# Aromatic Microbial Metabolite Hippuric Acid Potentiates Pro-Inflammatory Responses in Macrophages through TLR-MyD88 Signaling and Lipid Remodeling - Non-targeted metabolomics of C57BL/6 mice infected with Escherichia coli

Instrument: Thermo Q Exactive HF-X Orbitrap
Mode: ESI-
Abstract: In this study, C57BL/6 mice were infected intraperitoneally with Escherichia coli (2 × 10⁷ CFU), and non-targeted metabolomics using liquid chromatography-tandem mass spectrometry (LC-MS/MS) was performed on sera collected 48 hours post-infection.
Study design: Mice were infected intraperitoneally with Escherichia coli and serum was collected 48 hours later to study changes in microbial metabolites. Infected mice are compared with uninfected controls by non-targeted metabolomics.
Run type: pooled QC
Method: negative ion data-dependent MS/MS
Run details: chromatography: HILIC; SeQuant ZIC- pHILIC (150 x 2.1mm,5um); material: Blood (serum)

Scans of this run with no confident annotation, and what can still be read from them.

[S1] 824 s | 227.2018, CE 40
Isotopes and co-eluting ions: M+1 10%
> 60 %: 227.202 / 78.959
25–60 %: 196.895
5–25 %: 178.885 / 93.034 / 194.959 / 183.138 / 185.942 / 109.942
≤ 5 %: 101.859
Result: Tentative composition C14H27O2-. Some main peaks are unassigned, so the spectrum may be mixed.

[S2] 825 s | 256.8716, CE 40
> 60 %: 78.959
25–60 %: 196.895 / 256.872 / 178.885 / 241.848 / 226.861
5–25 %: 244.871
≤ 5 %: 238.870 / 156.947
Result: Reads as inorganic or metal-containing ion. Confidence 0.80.

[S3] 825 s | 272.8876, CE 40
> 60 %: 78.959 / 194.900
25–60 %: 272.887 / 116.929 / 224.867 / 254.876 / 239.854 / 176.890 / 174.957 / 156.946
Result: Reads as inorganic or metal-containing ion. Confidence 0.80.

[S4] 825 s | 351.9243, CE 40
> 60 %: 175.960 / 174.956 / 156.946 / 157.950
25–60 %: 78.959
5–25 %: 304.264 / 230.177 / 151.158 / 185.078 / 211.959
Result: Reads as inorganic or metal-containing ion. Confidence 0.80.

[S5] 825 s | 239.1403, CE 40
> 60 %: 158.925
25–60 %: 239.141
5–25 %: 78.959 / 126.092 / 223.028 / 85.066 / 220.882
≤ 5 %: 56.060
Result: Tentative composition C12H19N2O3-. A better scan would help confirm this. The spectrum may be mixed.

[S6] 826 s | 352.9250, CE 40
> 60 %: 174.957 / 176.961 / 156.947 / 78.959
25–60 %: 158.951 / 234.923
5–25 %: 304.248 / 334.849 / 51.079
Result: Reads as inorganic or metal-containing ion. Confidence 0.80.

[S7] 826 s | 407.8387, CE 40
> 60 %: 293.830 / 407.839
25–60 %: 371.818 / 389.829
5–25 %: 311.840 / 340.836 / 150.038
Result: Reads as inorganic or metal-containing ion. Confidence 0.80.

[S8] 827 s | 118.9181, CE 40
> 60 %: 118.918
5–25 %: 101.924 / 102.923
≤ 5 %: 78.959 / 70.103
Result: Reads as inorganic or metal-containing ion. Confidence 0.80. The spectrum may be mixed.

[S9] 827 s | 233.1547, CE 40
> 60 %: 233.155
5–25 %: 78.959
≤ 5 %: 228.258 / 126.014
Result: Tentative composition C15H21O2-.

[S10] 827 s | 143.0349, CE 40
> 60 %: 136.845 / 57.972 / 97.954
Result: Tentative composition C6H7O4-. The spectrum may be mixed.

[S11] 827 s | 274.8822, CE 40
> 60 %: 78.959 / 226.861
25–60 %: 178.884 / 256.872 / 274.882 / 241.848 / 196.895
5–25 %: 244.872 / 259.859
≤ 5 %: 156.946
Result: Reads as inorganic or metal-containing ion. Confidence 0.80.

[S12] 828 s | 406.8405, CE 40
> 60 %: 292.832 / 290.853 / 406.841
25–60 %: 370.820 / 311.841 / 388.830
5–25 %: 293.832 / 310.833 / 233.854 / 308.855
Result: Reads as inorganic or metal-containing ion. Confidence 0.80.

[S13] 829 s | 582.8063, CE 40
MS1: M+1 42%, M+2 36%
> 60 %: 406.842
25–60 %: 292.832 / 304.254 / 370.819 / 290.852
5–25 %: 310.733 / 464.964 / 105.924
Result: Reads as inorganic or metal-containing ion. Confidence 0.80.

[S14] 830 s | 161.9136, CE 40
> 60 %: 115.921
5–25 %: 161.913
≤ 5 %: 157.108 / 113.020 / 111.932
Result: Reads as inorganic or metal-containing ion. Confidence 0.65.

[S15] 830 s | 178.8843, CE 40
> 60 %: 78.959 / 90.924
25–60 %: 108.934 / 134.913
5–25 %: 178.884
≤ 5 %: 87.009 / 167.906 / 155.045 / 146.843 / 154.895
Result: Reads as inorganic or metal-containing ion. Confidence 0.80. The spectrum may be mixed.

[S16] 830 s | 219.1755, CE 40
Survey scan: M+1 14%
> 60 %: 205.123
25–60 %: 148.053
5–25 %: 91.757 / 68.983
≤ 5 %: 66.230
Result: Tentative composition C15H23O-. Some main peaks are unassigned, so the spectrum may be mixed.

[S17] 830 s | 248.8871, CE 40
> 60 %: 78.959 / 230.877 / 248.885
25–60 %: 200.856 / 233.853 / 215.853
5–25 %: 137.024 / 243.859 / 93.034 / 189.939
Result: Reads as inorganic or metal-containing ion. Confidence 0.80.

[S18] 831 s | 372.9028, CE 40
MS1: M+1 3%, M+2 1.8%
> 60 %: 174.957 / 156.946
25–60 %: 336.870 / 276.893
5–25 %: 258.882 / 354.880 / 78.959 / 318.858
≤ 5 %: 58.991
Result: Reads as inorganic or metal-containing ion. Confidence 0.80.

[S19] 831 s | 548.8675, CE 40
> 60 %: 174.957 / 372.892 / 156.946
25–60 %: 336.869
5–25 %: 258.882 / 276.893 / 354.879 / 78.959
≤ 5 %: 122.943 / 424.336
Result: Reads as inorganic or metal-containing ion. Confidence 0.80.

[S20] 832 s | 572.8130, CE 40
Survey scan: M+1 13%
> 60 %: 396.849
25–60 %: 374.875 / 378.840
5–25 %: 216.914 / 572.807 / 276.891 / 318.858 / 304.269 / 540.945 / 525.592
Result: Reads as inorganic or metal-containing ion. Confidence 0.80.

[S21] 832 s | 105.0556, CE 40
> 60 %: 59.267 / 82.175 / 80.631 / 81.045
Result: Tentative composition C4H9O3-. Another ion of the same compound would help confirm this. Some main peaks are unassigned, so the spectrum may be mixed.

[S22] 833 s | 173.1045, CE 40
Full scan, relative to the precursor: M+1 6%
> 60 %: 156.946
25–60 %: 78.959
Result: Ion formula C6H13N4O2-; adduct and structure open. A better scan would help confirm this. Some main peaks are unassigned, so the spectrum may be mixed.

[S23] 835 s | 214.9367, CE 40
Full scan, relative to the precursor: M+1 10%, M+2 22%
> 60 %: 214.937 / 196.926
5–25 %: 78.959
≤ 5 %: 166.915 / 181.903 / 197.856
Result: Reads as inorganic or metal-containing ion. Confidence 0.80.

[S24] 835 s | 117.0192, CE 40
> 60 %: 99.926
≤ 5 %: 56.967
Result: Tentative composition C4H5O4-. A better scan would help confirm this. The spectrum may be mixed.

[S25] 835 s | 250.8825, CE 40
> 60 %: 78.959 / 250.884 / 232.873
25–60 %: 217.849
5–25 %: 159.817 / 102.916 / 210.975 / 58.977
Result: Reads as inorganic or metal-containing ion. Confidence 0.80.

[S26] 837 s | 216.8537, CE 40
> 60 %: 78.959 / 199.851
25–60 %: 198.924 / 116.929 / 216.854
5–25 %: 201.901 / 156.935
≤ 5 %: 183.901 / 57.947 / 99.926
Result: Reads as inorganic or metal-containing ion. Confidence 0.80. The spectrum may be mixed.

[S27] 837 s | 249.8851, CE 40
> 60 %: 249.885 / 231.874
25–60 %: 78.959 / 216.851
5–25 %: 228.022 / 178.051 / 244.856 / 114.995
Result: Reads as inorganic or metal-containing ion. Confidence 0.80.

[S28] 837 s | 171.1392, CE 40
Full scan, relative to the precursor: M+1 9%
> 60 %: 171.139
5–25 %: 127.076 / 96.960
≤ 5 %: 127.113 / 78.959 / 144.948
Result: Ion C10H19O2-, likely [M-H]- of C10H20O2; structure open.

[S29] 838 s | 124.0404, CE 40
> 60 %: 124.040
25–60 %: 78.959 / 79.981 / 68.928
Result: Tentative composition C6H6NO2-. Some main peaks are unassigned, so the spectrum may be mixed. The spectrum may be mixed.

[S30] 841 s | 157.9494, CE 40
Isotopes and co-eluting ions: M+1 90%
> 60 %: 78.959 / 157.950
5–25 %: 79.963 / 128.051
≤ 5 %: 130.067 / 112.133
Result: Reads as inorganic or metal-containing ion. Confidence 0.80.

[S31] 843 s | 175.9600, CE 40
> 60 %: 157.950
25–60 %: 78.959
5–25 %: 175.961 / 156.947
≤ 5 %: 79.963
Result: Tentative composition CH5O6P2-. What was isolated is the M+1 isotope of that ion.

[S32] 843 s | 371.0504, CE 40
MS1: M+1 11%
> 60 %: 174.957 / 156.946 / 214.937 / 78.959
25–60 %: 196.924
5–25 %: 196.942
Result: Reads as inorganic or metal-containing ion. Confidence 0.65.

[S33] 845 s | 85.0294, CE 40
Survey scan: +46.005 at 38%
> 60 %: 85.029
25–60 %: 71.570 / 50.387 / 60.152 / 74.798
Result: Tentative composition C4H5O2-. May be an in-source fragment. Some main peaks are unassigned, so the spectrum may be mixed.

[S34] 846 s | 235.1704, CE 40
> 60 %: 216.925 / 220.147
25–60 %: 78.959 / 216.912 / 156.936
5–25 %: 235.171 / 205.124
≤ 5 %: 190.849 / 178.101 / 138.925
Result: Ion formula C15H23O2-; adduct and structure open. The spectrum may be mixed.
